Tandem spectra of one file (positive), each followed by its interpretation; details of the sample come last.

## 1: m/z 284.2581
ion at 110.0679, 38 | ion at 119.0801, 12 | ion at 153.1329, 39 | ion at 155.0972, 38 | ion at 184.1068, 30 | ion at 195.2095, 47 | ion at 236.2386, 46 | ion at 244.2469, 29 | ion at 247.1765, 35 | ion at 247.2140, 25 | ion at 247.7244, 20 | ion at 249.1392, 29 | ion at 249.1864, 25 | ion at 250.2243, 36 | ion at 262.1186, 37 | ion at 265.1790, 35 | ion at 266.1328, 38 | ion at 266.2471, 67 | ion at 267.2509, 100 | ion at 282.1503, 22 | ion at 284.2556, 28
Tentative composition C17H34NO2+. Much of the strong signal is not assigned to this ion. Eluted at 4.9 min.

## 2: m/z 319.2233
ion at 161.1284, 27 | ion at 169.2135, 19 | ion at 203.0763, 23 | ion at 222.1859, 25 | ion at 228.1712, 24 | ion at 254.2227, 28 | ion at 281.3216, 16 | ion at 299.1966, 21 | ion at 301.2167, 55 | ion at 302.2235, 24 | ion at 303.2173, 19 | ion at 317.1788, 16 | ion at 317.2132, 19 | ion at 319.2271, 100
Tentative composition C18H32NaO3+. This ion alone may not settle the call. Eluted at 6.3 min.

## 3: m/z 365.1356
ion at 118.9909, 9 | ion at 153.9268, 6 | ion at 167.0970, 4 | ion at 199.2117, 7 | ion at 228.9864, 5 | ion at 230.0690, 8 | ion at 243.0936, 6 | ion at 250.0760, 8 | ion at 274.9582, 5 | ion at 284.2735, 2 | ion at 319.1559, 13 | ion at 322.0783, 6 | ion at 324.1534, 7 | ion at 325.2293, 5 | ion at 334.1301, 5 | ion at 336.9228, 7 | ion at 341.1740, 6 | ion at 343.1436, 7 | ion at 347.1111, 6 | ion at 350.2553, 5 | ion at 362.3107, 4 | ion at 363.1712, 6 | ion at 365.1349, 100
Composition C20H22NaO5+; not identified further. This ion alone may not settle the call. Eluted at 0.8 min.

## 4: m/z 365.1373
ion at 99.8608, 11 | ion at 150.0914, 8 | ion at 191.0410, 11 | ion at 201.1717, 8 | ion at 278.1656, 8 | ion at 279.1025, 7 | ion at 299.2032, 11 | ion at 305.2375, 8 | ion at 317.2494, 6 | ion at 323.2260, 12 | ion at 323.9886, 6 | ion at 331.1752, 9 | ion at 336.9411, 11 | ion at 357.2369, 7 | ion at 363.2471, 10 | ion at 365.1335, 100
Tentative composition C20H22NaO5+. This ion alone may not settle the call. Eluted at 2.3 min.

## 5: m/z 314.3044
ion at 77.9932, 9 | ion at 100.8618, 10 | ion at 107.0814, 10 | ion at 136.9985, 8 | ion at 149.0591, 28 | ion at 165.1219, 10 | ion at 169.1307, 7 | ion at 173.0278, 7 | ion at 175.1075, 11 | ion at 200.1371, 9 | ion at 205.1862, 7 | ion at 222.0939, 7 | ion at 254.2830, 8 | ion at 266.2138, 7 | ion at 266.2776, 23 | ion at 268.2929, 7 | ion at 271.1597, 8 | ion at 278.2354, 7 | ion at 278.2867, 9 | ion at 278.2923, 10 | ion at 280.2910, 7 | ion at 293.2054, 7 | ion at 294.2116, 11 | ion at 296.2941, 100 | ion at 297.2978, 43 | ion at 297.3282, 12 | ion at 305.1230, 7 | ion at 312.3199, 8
Tentative composition C19H40NO2+. Eluted at 6.1 min.

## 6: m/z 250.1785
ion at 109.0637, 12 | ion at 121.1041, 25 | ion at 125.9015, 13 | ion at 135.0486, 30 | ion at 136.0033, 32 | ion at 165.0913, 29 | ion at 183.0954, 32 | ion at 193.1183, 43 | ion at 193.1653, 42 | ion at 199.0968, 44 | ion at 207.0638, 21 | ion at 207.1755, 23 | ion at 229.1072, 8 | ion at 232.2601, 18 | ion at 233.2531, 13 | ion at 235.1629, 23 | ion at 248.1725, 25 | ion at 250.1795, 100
Tentative composition C13H25NNaO2+. This ion alone may not settle the call. Much of the strong signal is not assigned to this ion. Eluted at 4.8 min.

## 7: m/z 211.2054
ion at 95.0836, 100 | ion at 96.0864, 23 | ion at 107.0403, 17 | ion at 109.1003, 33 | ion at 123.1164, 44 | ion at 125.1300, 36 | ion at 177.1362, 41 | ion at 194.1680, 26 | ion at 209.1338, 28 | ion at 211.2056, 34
Tentative composition C14H27O+. Much of the strong signal is not assigned to this ion. Eluted at 7.4 min.

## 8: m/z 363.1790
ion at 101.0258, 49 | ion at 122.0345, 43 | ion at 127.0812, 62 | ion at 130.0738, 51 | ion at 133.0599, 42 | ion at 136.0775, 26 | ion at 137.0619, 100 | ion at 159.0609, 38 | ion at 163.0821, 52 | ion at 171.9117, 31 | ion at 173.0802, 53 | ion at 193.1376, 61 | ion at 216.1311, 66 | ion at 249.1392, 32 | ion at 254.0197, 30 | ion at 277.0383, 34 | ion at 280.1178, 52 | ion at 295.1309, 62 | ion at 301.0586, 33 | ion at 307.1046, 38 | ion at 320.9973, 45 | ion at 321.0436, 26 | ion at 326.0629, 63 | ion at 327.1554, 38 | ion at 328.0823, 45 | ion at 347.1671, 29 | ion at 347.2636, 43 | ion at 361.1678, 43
Tentative composition C20H27O6+. A better scan would help confirm this. Much of the strong signal is not assigned to this ion. Eluted at 3.5 min.

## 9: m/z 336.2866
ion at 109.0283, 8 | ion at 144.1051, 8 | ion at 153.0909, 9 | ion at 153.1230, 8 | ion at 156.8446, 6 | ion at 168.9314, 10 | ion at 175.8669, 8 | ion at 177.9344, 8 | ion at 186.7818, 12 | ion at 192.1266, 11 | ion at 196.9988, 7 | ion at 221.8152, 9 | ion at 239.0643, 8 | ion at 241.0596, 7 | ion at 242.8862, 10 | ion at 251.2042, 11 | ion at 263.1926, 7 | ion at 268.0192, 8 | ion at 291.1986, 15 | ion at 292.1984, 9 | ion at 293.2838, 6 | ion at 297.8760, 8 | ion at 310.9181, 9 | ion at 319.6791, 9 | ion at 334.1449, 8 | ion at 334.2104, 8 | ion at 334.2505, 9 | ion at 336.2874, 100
Tentative composition C19H39NNaO2+. This ion alone may not settle the call. Eluted at 7.4 min.

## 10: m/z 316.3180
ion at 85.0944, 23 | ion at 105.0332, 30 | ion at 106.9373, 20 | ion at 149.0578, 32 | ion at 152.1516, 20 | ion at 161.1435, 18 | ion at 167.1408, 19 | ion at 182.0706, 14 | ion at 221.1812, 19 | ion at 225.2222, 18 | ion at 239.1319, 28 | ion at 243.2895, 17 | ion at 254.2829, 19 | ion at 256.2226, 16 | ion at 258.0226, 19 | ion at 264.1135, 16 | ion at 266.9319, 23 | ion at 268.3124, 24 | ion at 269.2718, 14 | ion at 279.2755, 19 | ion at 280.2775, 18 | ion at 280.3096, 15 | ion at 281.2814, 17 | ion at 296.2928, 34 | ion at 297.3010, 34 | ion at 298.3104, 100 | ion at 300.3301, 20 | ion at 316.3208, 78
Tentative composition C19H42NO2+. A better scan would help confirm this. Eluted at 6.1 min.

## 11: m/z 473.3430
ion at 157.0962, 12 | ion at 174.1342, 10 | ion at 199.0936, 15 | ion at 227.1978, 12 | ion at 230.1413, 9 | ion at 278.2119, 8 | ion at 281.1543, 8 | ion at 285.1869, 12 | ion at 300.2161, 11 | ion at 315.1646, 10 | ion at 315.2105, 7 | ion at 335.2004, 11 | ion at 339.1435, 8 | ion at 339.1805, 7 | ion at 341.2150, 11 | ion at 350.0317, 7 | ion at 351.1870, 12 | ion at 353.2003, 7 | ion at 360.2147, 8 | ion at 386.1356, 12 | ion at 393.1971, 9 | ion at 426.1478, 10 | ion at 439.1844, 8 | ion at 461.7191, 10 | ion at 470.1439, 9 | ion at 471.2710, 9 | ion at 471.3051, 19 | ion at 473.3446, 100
Tentative composition C24H50NaO7+. This ion alone may not settle the call. Eluted at 6.8 min.

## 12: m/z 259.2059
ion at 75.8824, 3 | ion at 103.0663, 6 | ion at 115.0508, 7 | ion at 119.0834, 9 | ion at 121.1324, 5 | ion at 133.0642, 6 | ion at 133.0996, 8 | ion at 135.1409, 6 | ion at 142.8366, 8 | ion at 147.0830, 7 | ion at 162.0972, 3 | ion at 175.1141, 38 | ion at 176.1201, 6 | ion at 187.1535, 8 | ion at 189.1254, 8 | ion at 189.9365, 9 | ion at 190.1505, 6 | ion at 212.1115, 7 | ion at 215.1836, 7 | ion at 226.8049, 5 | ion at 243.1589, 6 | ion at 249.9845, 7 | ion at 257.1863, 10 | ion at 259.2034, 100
Tentative composition C18H27O+. Eluted at 7.3 min.

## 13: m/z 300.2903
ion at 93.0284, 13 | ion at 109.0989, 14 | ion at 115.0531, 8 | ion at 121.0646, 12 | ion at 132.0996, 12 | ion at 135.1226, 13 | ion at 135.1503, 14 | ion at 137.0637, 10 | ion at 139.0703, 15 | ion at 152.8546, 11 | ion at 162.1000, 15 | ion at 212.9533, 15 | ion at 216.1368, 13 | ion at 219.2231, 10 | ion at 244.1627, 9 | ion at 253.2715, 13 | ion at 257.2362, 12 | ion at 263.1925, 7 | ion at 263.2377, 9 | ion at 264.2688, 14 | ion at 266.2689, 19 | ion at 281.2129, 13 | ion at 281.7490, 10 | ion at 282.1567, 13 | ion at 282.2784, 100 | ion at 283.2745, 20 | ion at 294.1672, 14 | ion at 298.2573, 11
Composition C18H38NO2+; not identified further. Much of the strong signal is not assigned to this ion. Eluted at 5.8 min.

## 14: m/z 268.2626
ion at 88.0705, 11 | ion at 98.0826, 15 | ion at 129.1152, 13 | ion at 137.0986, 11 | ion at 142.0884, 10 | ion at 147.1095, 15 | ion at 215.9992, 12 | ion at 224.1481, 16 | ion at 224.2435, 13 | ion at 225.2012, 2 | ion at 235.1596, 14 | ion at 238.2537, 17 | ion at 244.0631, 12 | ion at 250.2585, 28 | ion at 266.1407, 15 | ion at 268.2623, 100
Tentative composition C17H34NO+. This ion alone may not settle the call. Eluted at 5.6 min.

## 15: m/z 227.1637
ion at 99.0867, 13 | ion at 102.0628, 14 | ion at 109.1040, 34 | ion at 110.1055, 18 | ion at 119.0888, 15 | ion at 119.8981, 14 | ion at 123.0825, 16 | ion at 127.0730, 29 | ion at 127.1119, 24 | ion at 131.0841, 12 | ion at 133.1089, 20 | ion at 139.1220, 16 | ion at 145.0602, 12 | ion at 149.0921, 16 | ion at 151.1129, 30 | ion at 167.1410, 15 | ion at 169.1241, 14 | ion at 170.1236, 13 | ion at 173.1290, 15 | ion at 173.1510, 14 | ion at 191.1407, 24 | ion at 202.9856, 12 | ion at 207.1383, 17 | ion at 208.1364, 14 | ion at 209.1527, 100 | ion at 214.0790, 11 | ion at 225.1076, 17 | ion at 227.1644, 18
Composition C13H23O3+; not identified further. Much of the strong signal is not assigned to this ion. Eluted at 3.5 min.

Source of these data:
Species: Homo sapiens
Mass spectrometer: maXis
Method: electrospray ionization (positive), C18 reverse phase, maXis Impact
Extract: ethanol-water (1:1)
Material: skin swab
Clinical group: healthy
Title: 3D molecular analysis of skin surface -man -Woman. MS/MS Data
